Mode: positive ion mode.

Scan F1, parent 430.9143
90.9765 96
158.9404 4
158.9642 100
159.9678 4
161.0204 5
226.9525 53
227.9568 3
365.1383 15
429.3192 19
Reads as inorganic or metal-containing ion. Retention time: 710 s.

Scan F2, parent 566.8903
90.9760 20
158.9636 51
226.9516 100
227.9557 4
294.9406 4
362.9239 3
Reads as inorganic or metal-containing ion. Retention time: 706 s.

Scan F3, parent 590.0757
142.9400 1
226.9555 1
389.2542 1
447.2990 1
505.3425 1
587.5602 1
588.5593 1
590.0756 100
Reads as inorganic or metal-containing ion. A better scan would help confirm this. Retention time: 611 s.

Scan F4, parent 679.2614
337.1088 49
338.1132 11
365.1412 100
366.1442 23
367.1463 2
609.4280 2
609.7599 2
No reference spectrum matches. Ranked ion formulas (unconfirmed): C33H43O15+ 0.42. Retention time: 632 s.

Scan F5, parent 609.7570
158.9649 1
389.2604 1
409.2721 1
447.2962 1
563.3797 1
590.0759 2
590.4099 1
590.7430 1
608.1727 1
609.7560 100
Reads as inorganic or metal-containing ion. A better scan would help confirm this. Retention time: 624 s.

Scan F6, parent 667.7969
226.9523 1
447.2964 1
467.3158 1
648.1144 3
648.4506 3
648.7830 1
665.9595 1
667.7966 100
Reads as inorganic or metal-containing ion. A better scan would help confirm this. Retention time: 671 s.

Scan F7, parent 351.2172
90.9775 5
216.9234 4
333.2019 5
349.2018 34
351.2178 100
Ion formula probably C18H32NaO5+. A better scan would help confirm this. Retention time: 668 s.

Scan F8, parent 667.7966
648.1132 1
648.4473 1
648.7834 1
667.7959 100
Reads as inorganic or metal-containing ion. A better scan would help confirm this. Retention time: 673 s.

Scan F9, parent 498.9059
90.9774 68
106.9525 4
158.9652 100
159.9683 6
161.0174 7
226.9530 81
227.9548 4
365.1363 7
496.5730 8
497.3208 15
Reads as salt cluster ion (C7H3O10F6Na6+). Retention time: 659 s.

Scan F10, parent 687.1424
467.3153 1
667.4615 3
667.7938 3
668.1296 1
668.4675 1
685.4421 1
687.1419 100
Reads as inorganic or metal-containing ion. A better scan would help confirm this. Retention time: 691 s.

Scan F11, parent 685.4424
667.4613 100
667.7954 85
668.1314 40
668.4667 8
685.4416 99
Ion formula probably C42H63NaO4P+. Another ion of the same compound would help confirm this. Much of the strong signal is not assigned to this ion. Retention time: 680 s.

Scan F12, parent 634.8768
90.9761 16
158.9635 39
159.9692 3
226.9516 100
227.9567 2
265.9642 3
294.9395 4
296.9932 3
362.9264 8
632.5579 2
Reads as inorganic or metal-containing ion. Retention time: 717 s.

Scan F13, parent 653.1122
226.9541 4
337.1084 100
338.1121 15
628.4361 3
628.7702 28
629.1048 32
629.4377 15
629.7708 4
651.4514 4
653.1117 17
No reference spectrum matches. Ranked ion formulas (unconfirmed): C31H25O16+ 0.26. Retention time: 637 s.

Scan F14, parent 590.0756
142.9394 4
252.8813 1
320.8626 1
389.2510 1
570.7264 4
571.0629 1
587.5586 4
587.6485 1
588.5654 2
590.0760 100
Reads as inorganic or metal-containing ion. Retention time: 609 s.

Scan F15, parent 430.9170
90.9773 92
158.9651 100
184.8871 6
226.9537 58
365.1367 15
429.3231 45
Reads as salt cluster ion (C6H6O12Na7+). Retention time: 647 s.

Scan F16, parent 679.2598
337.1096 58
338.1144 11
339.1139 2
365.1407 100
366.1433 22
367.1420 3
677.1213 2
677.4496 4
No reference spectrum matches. Ranked ion formulas (unconfirmed): C33H43O15+ 0.41. Retention time: 634 s.

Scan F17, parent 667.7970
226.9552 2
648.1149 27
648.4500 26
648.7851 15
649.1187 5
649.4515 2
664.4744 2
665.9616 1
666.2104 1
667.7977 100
Reads as inorganic or metal-containing ion. A better scan would help confirm this. Retention time: 668 s.

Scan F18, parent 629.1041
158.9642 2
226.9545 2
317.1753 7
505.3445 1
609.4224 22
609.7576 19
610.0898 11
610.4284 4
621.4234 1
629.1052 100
Reads as inorganic or metal-containing ion. A better scan would help confirm this. Retention time: 635 s.

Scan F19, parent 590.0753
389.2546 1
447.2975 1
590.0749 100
Reads as inorganic or metal-containing ion. A better scan would help confirm this. Retention time: 617 s.

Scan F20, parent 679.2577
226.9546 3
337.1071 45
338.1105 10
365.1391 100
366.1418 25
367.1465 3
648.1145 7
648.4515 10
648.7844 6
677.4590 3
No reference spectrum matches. Ranked ion formulas (unconfirmed): C33H43O15+ 0.37; C40H39O10+ 0.12. Retention time: 665 s.

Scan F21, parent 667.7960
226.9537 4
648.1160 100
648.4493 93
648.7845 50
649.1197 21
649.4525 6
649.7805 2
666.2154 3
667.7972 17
Reads as inorganic or metal-containing ion. A better scan would help confirm this. Retention time: 663 s.

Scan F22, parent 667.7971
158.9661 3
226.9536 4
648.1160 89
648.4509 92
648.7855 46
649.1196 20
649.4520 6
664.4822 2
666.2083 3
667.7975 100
Reads as inorganic or metal-containing ion. A better scan would help confirm this. Retention time: 666 s.

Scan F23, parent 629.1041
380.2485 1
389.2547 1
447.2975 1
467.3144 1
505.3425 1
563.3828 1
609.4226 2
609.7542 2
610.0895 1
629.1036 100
Reads as inorganic or metal-containing ion. A better scan would help confirm this. Retention time: 638 s.

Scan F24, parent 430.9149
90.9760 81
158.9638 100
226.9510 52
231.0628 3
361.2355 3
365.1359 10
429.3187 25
Reads as inorganic or metal-containing ion. Retention time: 709 s.

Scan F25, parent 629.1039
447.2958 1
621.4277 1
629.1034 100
Reads as inorganic or metal-containing ion. A better scan would help confirm this. Retention time: 641 s.

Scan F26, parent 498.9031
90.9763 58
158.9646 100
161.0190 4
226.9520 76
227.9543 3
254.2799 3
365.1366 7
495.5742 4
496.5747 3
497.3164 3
Reads as salt cluster ion (C7H3O10F6Na6+). Retention time: 693 s.

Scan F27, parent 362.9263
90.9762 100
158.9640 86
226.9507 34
Reads as salt cluster ion (C5H5O10Na6+). Retention time: 730 s.

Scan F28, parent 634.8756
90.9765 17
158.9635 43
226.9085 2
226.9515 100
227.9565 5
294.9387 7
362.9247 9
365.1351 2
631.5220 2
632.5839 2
Reads as inorganic or metal-containing ion. Retention time: 726 s.

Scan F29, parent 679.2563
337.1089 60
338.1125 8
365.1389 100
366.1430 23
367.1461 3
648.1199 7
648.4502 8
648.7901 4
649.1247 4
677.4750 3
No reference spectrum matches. Ranked ion formulas (unconfirmed): C33H43O15+ 0.18. Retention time: 667 s.

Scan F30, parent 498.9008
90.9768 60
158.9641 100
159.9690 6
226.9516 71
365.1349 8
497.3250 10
Reads as salt cluster ion (C7H3O10F6Na6+). Retention time: 724 s.

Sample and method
Species: Homo sapiens
Mass spectrometer: impact
Extract: methanol-water (1:1)
Clinical group: type 1 diabetes
Material: feces
Method: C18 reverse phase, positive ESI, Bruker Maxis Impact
Title: SEED Grants - - Fecal
Accession: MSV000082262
